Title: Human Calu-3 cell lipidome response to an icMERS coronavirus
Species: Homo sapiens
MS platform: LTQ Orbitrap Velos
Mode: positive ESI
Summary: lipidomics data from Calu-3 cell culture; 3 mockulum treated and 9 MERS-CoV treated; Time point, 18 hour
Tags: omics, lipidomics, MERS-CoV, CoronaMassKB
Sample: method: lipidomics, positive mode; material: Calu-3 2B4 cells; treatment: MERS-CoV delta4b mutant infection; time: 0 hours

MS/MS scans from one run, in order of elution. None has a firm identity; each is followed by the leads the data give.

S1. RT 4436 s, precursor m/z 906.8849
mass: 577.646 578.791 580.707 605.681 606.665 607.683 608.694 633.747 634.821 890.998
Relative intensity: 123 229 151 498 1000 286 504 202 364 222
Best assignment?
Best ion formula, uncertain: C58H116NO5+. A better scan would help confirm this.

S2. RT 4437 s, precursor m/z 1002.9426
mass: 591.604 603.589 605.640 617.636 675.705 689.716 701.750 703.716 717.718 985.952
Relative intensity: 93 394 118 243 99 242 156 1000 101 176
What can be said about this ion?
Best ion formula, uncertain: C64H124NO6+. A better scan would help confirm this.

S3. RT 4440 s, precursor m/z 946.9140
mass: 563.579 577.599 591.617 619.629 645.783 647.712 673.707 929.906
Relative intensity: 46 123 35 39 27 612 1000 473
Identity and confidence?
Best ion formula, uncertain: C61H120NO5+. A better scan would help confirm this.

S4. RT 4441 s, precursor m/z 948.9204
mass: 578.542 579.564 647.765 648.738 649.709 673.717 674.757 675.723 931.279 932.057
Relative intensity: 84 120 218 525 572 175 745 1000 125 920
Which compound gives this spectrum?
Best ion formula, uncertain: C61H120NO5+. The selected precursor is its M+2 isotope peak.

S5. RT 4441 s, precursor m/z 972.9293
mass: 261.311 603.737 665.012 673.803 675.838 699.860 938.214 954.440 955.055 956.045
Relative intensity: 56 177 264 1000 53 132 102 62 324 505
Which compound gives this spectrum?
Best ion formula, uncertain: C63H122NO5+. A better scan would help confirm this.

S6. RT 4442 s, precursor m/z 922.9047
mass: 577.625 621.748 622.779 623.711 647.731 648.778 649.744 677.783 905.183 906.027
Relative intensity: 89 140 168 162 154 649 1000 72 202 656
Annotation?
Best ion formula, uncertain: C59H118NO5+. The selected precursor is its M+2 isotope peak.

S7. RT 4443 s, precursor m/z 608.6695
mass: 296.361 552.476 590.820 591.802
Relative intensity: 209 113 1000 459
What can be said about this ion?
Likely inorganic or metal-containing ion. Confidence 0.80.

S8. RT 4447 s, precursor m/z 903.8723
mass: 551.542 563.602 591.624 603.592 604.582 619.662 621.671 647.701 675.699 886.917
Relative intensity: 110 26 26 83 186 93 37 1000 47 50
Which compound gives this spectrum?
Best ion formula, uncertain: C59H115O5+. Another ion of the same compound would help confirm this.
